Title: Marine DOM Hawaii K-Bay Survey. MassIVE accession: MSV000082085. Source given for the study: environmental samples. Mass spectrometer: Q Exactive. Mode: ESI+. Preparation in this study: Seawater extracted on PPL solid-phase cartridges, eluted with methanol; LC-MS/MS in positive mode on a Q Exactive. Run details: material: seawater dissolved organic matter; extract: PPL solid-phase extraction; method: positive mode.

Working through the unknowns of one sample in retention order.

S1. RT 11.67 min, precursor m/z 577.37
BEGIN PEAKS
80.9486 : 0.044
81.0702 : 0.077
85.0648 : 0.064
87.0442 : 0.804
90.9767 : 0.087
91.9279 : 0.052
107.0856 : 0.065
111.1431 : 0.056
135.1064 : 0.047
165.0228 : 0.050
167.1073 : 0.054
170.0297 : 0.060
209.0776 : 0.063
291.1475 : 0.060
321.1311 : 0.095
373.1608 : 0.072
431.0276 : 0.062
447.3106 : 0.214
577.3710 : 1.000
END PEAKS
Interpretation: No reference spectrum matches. Formula: undetermined. By mass alone: 107.0856 C8H11+, 87.0442 C4H7O2+, 81.0702 C6H9+.

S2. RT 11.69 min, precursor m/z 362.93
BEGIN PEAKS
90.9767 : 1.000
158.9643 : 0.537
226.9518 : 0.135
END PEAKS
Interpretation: Reads as salt cluster ion (C2H9O10SNa6+). (p = 0.97)

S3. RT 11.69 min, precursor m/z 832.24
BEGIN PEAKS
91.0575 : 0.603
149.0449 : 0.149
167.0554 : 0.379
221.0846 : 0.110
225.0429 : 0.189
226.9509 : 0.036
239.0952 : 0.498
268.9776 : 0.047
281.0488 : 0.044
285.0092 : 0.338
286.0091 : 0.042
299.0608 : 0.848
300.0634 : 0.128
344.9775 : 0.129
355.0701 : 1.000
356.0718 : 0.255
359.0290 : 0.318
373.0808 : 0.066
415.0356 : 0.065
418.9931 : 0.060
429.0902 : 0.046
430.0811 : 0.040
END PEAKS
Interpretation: Likely siloxane background ion. (p = 0.95)

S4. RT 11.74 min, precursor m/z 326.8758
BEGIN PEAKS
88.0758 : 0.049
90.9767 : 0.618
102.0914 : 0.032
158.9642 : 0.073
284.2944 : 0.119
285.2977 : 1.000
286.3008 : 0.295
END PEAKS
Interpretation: Reads as salt cluster ion (C2H6O6Cl2Na4K+). (p = 0.89)

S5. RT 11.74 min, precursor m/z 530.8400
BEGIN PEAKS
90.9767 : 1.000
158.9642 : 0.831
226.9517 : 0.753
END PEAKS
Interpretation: Reads as salt cluster ion (C5H9O12Cl2Na7K+). (p = 0.85)

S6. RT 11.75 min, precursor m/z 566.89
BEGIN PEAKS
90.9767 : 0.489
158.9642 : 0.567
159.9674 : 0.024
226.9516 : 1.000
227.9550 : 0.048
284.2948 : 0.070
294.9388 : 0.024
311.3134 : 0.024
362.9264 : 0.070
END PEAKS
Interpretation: Likely inorganic or metal-containing ion. (p = 0.80)

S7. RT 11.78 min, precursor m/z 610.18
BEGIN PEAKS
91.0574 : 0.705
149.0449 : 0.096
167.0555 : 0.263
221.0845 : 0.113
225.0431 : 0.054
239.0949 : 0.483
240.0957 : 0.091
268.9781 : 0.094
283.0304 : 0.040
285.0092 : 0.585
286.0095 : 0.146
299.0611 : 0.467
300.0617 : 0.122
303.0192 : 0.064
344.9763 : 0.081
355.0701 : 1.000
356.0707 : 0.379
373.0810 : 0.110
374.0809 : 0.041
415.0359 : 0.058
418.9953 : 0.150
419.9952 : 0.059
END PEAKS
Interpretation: Likely siloxane background ion. (p = 0.95)

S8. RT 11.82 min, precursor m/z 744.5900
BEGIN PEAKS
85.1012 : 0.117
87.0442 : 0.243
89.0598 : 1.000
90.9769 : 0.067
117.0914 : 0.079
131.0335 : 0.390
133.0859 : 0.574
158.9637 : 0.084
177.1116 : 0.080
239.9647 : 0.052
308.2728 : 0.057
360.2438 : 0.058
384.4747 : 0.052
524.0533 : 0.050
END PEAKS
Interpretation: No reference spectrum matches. Formula: undetermined. By mass alone: 117.0914 C6H13O2+, 89.0598 C4H9O2+, 87.0442 C4H7O2+, 85.1012 C6H13+. Possible markers: 89.0598 (polyethylene glycol unit).

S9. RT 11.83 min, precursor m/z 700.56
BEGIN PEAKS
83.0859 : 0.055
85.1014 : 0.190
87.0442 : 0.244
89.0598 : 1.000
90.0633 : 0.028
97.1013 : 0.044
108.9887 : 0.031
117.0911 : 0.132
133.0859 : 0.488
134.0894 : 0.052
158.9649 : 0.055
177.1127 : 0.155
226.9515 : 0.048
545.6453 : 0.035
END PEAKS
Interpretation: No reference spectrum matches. Formula: undetermined. By mass alone: 89.0598 C4H9O2+, 87.0442 C4H7O2+, 85.1014 C6H13+, 83.0859 C6H11+. Possible markers: 89.0598 (polyethylene glycol unit).

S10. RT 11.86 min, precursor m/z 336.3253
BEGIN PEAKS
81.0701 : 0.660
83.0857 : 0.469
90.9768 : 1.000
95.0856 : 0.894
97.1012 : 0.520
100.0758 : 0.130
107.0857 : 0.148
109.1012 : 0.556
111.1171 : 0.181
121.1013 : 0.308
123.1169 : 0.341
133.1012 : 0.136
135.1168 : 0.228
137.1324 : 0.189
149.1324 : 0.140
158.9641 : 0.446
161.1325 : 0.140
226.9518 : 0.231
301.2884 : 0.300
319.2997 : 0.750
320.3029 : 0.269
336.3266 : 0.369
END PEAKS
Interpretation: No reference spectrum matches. Formula: undetermined. By mass alone: 149.1324 C11H17+, 137.1324 C10H17+, 135.1168 C10H15+, 133.1012 C10H13+, 123.1169 C9H15+, 121.1013 C9H13+, 111.1171 C8H15+, 109.1012 C8H13+, 107.0857 C8H11+, 97.1012 C7H13+, 95.0856 C7H11+, 83.0857 C6H11+, 81.0701 C6H9+.

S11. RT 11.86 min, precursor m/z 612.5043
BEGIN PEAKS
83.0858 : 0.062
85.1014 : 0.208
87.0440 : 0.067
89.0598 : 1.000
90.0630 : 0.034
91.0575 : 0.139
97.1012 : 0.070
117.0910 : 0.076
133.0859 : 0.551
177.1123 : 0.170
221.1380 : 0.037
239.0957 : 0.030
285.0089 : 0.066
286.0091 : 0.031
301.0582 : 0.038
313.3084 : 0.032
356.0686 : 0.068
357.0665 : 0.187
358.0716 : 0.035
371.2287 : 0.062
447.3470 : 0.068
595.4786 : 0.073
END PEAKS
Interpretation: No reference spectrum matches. Formula: undetermined. By mass alone: 97.1012 C7H13+, 89.0598 C4H9O2+, 87.0440 C4H7O2+, 85.1014 C6H13+, 83.0858 C6H11+. Possible markers: 89.0598 (polyethylene glycol unit).

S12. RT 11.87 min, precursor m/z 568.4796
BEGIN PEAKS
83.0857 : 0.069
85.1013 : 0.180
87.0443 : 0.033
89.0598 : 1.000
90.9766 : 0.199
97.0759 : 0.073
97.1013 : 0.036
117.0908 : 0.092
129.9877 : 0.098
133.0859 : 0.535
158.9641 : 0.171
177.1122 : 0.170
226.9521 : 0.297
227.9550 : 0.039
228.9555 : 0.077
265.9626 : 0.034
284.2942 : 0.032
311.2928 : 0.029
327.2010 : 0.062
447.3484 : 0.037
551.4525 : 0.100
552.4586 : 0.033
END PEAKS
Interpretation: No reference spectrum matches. Formula: undetermined. By mass alone: 97.0759 C5H9N2+, 89.0598 C4H9O2+, 85.1013 C6H13+, 83.0857 C6H11+. Possible markers: 89.0598 (polyethylene glycol unit).

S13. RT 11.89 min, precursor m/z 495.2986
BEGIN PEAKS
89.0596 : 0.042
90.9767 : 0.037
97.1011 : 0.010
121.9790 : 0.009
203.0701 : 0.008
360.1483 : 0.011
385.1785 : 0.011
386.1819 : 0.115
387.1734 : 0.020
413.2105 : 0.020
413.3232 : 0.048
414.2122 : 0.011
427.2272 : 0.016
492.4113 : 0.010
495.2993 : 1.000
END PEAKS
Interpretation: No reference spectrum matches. Formula: undetermined. By mass alone: 97.1011 C7H13+, 89.0596 C4H9O2+. Possible markers: 89.0596 (polyethylene glycol unit).

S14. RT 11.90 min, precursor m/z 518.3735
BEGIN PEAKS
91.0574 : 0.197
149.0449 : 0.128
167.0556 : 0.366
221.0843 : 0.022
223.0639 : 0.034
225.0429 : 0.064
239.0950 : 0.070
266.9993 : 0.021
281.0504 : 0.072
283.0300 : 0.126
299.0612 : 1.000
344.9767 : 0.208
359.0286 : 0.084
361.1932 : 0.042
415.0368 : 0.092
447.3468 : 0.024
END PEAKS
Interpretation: Likely siloxane background ion. (p = 0.95)

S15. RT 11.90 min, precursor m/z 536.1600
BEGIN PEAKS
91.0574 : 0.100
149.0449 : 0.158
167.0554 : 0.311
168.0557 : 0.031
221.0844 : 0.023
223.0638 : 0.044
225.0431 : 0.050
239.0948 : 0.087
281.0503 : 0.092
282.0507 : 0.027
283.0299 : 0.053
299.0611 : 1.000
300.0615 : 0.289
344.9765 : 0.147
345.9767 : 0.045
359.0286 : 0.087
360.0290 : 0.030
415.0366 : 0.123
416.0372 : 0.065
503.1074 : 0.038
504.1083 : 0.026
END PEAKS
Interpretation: Likely siloxane background ion. (p = 0.95)

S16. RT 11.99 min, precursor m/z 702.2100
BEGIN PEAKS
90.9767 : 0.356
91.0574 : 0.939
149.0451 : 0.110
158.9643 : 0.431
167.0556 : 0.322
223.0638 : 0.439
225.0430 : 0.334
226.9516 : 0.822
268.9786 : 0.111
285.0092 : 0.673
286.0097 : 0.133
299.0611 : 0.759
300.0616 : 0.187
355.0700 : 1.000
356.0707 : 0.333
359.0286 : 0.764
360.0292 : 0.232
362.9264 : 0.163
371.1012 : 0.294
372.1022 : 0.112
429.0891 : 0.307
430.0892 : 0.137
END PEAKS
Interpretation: Likely siloxane background ion. (p = 0.95)

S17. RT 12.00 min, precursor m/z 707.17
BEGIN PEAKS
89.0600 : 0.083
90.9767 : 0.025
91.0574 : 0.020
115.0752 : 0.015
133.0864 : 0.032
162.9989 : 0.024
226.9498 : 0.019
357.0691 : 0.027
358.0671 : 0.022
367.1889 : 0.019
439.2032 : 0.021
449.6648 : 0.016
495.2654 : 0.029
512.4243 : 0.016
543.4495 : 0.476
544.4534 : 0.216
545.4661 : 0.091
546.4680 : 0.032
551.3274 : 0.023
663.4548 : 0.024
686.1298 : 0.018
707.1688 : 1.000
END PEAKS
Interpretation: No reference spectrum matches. Formula: undetermined. By mass alone: 133.0864 C6H13O3+, 89.0600 C4H9O2+. Possible markers: 89.0600 (polyethylene glycol unit).

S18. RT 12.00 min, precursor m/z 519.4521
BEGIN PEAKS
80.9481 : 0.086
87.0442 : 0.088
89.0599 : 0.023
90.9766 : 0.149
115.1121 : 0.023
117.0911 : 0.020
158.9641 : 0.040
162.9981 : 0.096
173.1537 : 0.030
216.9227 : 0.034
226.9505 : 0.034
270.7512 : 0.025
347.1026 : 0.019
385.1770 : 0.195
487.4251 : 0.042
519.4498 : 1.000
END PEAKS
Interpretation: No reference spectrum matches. Formula: undetermined. By mass alone: 115.1121 C7H15O+, 89.0599 C4H9O2+, 87.0442 C4H7O2+.

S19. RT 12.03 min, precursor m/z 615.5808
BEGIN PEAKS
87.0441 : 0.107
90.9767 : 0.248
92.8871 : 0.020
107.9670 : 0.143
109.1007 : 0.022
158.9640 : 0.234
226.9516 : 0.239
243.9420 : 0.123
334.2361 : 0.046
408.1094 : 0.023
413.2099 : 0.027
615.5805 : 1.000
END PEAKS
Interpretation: Likely inorganic or metal-containing ion. (p = 0.80)

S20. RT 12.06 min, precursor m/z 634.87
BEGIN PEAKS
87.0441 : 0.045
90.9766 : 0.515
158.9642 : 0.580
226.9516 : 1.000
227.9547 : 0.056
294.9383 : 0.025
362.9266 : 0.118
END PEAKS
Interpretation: Likely inorganic or metal-containing ion. (p = 0.80)

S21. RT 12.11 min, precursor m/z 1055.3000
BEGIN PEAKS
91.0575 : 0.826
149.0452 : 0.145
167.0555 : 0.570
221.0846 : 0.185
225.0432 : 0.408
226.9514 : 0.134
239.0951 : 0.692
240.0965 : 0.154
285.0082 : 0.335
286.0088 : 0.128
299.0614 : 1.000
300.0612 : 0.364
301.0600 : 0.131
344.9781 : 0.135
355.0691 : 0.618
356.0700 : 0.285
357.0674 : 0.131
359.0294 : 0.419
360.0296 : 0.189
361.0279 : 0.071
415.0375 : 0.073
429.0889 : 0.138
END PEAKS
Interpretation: Likely siloxane background ion. (p = 0.95)

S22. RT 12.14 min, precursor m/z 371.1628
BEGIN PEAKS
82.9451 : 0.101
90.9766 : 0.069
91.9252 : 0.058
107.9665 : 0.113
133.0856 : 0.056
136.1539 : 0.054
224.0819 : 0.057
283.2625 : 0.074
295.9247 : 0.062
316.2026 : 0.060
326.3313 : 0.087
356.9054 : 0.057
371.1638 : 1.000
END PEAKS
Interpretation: Likely metal adduct ion. A better scan would help confirm this. (p = 0.82)
